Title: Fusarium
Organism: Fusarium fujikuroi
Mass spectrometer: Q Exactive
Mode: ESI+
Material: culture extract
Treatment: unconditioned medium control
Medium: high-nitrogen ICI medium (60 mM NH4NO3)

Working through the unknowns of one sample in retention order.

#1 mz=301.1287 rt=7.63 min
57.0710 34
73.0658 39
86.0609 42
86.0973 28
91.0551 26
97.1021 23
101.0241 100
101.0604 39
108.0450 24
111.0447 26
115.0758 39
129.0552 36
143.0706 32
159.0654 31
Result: Small ions: 129.0552 C6H9O3+, 115.0758 C6H11O2+, 111.0447 C6H7O2+, 108.0450 C6H6NO+, 101.0604 C5H9O2+, 101.0241 C4H5O3+, 97.1021 C7H13+, 91.0551 C7H7+, 86.0973 C5H12N+, 86.0609 C4H8NO+. Commonly read as 91.0551 (benzyl or tropylium), 86.0973 (leucine or isoleucine immonium), though other structures fit.

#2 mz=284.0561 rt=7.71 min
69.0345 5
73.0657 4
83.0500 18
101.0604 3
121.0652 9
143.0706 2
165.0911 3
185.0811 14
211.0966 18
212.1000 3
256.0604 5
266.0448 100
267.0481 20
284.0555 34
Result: Ranked ion formulas (unconfirmed): C15H10NO5+ 0.72. The first would be C15H9NO5 as [M+H]+. Under C15H10NO5+: fragment formulas: 266.0448 C15H8NO4+, 256.0604 C14H10NO4+.

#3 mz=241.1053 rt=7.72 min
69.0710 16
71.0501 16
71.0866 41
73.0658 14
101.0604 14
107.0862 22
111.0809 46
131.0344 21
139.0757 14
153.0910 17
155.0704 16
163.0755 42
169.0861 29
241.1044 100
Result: Small ions: 111.0809 C7H11O+, 101.0604 C5H9O2+, 73.0658 C4H9O+, 71.0501 C4H7O+.

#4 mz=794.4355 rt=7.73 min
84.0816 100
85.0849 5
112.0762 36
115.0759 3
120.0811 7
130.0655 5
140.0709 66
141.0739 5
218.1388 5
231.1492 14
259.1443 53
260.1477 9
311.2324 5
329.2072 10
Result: Small ions: 140.0709 C7H10NO2+, 130.0655 C9H8N+, 120.0811 C8H10N+, 112.0762 C6H10NO+, 84.0816 C5H10N+. Commonly read as 84.0816 (lysine or pipecolate immonium), though other structures fit.

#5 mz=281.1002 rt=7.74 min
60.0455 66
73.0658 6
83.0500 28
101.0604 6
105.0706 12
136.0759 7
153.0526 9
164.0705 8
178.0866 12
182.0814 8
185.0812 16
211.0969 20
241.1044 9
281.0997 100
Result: Ion formula probably C12H18NaO6+. This scan alone may not settle the call.

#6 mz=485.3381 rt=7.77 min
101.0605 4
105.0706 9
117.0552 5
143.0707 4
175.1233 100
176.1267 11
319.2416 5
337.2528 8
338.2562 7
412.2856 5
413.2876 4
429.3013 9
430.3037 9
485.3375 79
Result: Ranked ion formulas (unconfirmed): C29H45N2O4+ 0.19. Small ions: 117.0552 C5H9O3+, 105.0706 C8H9+.

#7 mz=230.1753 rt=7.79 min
71.0865 2
86.0971 12 C5H12N+ (loss of C7H12O3)
87.0448 7 C4H7O2+ (loss of C8H17NO)
100.0764 100 C5H10NO+ (loss of C7H14O2)
101.0604 2
101.0796 6
115.0393 20 C5H7O3+ (loss of C7H17N)
129.1026 3
132.1022 7 C6H14NO2+ (loss of C6H10O)
145.0497 7
188.1646 5 C10H22NO2+ (loss of C2H2O)
Result: Ion C12H24NO3+, likely [M+H]+ of C12H23NO3; structure open. (p = 0.90)

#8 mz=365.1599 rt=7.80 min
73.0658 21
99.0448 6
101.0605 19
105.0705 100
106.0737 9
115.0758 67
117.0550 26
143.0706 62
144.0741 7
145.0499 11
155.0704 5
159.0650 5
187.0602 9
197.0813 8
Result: Ranked ion formulas (unconfirmed): C19H25O7+ 0.56. The first would be C19H24O7 as [M+H]+. Under C19H25O7+: assigned ions: 197.0813 C10H13O4+, 187.0602 C8H11O5+, 159.0650 C7H11O4+, 155.0704 C8H11O3+, 145.0499 C6H9O4+, 117.0550 C5H9O3+, 115.0758 C6H11O2+, 105.0705 C8H9+, 101.0605 C5H9O2+, 99.0448 C5H7O2+, 73.0658 C4H9O+.

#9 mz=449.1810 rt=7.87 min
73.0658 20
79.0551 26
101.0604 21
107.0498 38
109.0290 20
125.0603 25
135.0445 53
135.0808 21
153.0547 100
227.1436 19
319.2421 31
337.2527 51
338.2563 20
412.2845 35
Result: Small ions: 135.0808 C9H11O+, 125.0603 C7H9O2+, 109.0290 C6H5O2+, 107.0498 C7H7O+, 101.0604 C5H9O2+, 79.0551 C6H7+.

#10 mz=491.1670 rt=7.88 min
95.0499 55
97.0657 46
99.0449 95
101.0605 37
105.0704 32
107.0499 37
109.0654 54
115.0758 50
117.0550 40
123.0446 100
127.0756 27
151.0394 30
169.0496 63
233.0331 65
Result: Ranked ion formulas (unconfirmed): C23H27N2O10+ 0.10. Small ions: 127.0756 C7H11O2+, 123.0446 C7H7O2+, 117.0550 C5H9O3+, 115.0758 C6H11O2+, 109.0654 C7H9O+, 107.0499 C7H7O+, 105.0704 C8H9+, 101.0605 C5H9O2+, 99.0449 C5H7O2+, 97.0657 C6H9O+, 95.0499 C6H7O+.

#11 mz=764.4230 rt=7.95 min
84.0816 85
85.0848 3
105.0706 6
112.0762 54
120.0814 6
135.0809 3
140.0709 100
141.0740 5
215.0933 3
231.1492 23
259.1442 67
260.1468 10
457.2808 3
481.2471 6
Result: Small ions: 140.0709 C7H10NO2+, 120.0814 C8H10N+, 112.0762 C6H10NO+, 105.0706 C8H9+, 84.0816 C5H10N+. Commonly read as 84.0816 (lysine or pipecolate immonium), though other structures fit.

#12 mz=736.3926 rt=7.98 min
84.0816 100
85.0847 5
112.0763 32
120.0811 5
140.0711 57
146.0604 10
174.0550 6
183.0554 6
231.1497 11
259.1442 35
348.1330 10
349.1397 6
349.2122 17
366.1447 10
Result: Small ions: 140.0711 C7H10NO2+, 120.0811 C8H10N+, 112.0763 C6H10NO+, 84.0816 C5H10N+. Commonly read as 84.0816 (lysine or pipecolate immonium), though other structures fit.

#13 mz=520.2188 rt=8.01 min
105.0707 35 C8H9+
107.0499 27 C7H7O+
159.1170 21 C12H15+
172.0607 40 C7H10NO4+
185.1327 15 C14H17+
196.0609 100 C9H10NO4+
214.0713 38 C9H12NO5+
319.2434 20
334.1443 15
337.2530 34
412.2849 19
466.3327 17
484.3422 19
502.3528 24
Result: Ion C26H34NO10+, likely [M+H]+ of C26H33NO10; structure open. This scan alone may not settle the call. (p = 0.70)

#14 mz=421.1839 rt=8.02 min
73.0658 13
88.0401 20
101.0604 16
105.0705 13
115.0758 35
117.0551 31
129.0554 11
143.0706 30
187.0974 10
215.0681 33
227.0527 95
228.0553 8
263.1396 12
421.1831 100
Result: Small ions: 129.0554 C6H9O3+, 117.0551 C5H9O3+, 115.0758 C6H11O2+, 105.0705 C8H9+, 101.0604 C5H9O2+, 88.0401 C3H6NO2+, 73.0658 C4H9O+.

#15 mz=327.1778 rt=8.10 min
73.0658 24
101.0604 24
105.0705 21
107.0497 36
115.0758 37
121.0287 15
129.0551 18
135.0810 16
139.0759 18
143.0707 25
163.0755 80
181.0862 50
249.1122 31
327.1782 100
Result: Small ions: 135.0810 C9H11O+, 129.0551 C6H9O3+, 115.0758 C6H11O2+, 107.0497 C7H7O+, 105.0705 C8H9+, 101.0604 C5H9O2+.

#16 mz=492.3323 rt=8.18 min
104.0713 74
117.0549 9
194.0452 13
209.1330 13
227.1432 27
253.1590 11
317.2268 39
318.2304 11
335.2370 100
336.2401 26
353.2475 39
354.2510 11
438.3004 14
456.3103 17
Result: Ion C28H46NO6+, likely [M+H]+ of C28H45NO6; structure open.

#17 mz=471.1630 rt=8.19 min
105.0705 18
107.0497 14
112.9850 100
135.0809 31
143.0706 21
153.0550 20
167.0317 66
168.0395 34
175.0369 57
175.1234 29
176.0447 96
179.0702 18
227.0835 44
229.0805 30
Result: Small ions: 153.0550 C8H9O3+, 135.0809 C9H11O+, 107.0497 C7H7O+, 105.0705 C8H9+.

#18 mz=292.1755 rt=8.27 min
57.0710 30 C4H9+
73.0658 43 C4H9O+
97.1019 35 C7H13+ (loss of C6H13NO6)
101.0240 63 C4H5O3+ (loss of C9H21NO3)
101.0605 50 C5H9O2+ (loss of C8H17NO4)
105.0706 100 C8H9+ (loss of C5H17NO6)
115.0759 23 C6H11O2+ (loss of C7H15NO4)
117.0552 24 C5H9O3+ (loss of C8H17NO3)
121.0289 32 C7H5O2+ (loss of C6H21NO4)
129.0187 57 C5H5O4+ (loss of C8H21NO2)
143.0707 52
147.0291 28 C5H7O5+ (loss of C8H19NO)
172.0971 33 C8H14NO3+ (loss of C5H12O3)
257.1385 59 C13H21O5+ (loss of H2O + NH3)
Result: Ion formula probably C13H26NO6+. (p = 0.84)

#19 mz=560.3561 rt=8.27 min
73.0658 3 C4H9O+
101.0602 3 C5H9O2+
107.0499 4 C7H7O+
115.0754 4 C6H11O2+
117.0551 9 C5H9O3+
143.0703 3
161.0233 2 C9H5O3+
175.1234 11
176.1265 2
470.2887 11 C26H41NNaO5+ (loss of C4H10O2)
471.2927 10
488.2976 3 C26H43NNaO6+ (loss of C4H8O)
500.2036 2
560.3539 100
Result: Ion C30H51NNaO7+, likely [M+Na]+ of C30H51NO7; structure open. Another ion of the same compound would help confirm this. (p = 0.80)

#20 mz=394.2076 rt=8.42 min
71.0866 6 C5H11+
73.0659 16 C4H9O+
101.0605 12 C5H9O2+
105.0706 5 C8H9+
107.0498 10 C7H7O+
115.0758 49 C6H11O2+
117.0550 21 C5H9O3+
143.0707 100
144.0739 8
149.0236 12 C8H5O3+
150.0268 7
217.1072 6 C10H17O5+ (loss of C7H15NO4)
336.1605 4
376.2592 5
Result: Ion formula probably C17H32NO9+. (p = 0.64)

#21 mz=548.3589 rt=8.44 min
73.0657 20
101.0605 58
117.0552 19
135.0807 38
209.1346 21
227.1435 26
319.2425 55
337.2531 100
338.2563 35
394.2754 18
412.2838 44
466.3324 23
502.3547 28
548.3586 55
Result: Losses from the precursor: CH2O2 to 502.3547. Small ions: 135.0807 C9H11O+, 117.0552 C5H9O3+, 101.0605 C5H9O2+, 73.0657 C4H9O+.

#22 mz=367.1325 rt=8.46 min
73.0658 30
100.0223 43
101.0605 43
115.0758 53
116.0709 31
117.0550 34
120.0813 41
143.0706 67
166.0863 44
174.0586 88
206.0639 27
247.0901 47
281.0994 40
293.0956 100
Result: Ranked ion formulas (unconfirmed): C17H23N2O5S+ 0.44. Small ions: 120.0813 C8H10N+, 117.0550 C5H9O3+, 116.0709 C5H10NO2+, 115.0758 C6H11O2+, 101.0605 C5H9O2+. Commonly read as 120.0813 (phenylalanine immonium), though other structures fit.

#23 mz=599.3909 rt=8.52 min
84.0817 32 C5H10N+
132.0660 31 C5H10NO3+
209.1332 14 C16H17+
319.2418 31 C24H31+
337.2529 84
338.2564 28
412.2855 13
466.3318 11 C30H44NO3+ (loss of CH11NO6)
468.3110 100 C29H42NO4+ (loss of C2H13NO5)
469.3145 36
486.3212 89 C29H44NO5+ (loss of C2H11NO4)
487.3249 26
512.2979 15 C27H44O9+•
528.3339 12 C31H46NO6+ (loss of H9NO3)
Result: Ion C31H55N2O9+, likely [M+NH4]+ of C31H51NO9; structure open. Class: Steroids and steroid derivatives. (p = 0.90).
Ranked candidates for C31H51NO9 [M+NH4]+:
  CC(=O)OC1CCC2(C)C(C1)CC(O)C1C2CC(O)C2(C)C(C(C)CCC(=O)NCC(=O)OCC(O)CO)CCC12 (in silico): 0.06
  CC(=O)OC1CC2CC(O)CCC2(C)C2CC(O)C3(C)C(C(C)CCC(=O)NCC(=O)OCC(O)CO)CCC3C12 (in silico): 0.05
  none of these: 0.89

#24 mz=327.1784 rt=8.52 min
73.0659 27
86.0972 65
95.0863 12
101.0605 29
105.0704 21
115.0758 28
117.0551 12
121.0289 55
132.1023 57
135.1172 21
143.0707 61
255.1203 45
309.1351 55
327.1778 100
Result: Small ions: 135.1172 C10H15+, 132.1023 C6H14NO2+, 117.0551 C5H9O3+, 115.0758 C6H11O2+, 105.0704 C8H9+, 101.0605 C5H9O2+, 95.0863 C7H11+, 86.0972 C5H12N+. Commonly read as 86.0972 (leucine or isoleucine immonium), though other structures fit.

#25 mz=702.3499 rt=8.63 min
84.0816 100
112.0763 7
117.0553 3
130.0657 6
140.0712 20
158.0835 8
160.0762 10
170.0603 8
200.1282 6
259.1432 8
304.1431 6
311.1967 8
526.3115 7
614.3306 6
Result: Ranked ion formulas (unconfirmed): C41H47F3N3O4+ 0.84. The first would be C41H46F3N3O4 as [M+H]+. Under C41H47F3N3O4+: fragments: 311.1967 C16H27N2O4+, 259.1432 C13H18F3N2+, 200.1282 C10H18NO3+, 170.0603 C11H8NO+, 160.0762 C10H10NO+, 112.0763 C6H10NO+, 84.0816 C5H10N+.

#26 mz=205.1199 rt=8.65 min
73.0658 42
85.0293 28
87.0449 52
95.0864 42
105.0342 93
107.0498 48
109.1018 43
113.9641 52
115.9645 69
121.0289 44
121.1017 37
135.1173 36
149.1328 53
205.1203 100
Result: Small ions: 149.1328 C11H17+, 135.1173 C10H15+, 121.1017 C9H13+, 109.1018 C8H13+, 95.0864 C7H11+, 87.0449 C4H7O2+, 85.0293 C4H5O2+.

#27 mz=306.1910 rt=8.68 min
71.0865 33 C5H11+
73.0658 33 C4H9O+
86.0973 13 C5H12N+
97.1019 74 C7H13+
101.0240 23 C4H5O3+
101.0604 52 C5H9O2+
105.0705 49 C8H9+
115.0394 28 C5H7O3+ (loss of C9H21NO3)
115.0758 68 C6H11O2+ (loss of C8H17NO4)
117.0550 32 C5H9O3+ (loss of C9H19NO3)
129.0551 32 C6H9O3+ (loss of C8H19NO3)
143.0344 13 C6H7O4+ (loss of C8H21NO2)
143.0706 100
271.1539 31 C14H23O5+ (loss of H2O + NH3)
Result: Ion formula probably C14H28NO6+. (p = 0.81)

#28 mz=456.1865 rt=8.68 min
109.0290 67 C6H5O2+
115.0758 45 C6H11O2+
125.0604 52 C7H9O2+
135.0444 35 C8H7O2+
135.0807 99 C9H11O+
138.0682 45 C8H10O2+•
139.0758 96 C8H11O2+
153.0547 100 C8H9O3+
154.0626 75 C8H10O3+•
161.1073 33
163.0755 87 C10H11O2+
165.0547 48 C9H9O3+
181.0861 56 C10H13O3+
185.1329 70 C14H17+
Result: Ion formula probably C21H30NO10+. This spectrum alone may not be enough to confirm it. (p = 0.73)

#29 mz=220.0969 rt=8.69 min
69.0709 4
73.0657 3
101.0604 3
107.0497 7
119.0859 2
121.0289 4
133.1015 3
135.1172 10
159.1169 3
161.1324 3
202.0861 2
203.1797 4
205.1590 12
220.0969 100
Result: Ion formula probably C12H14NO3+.
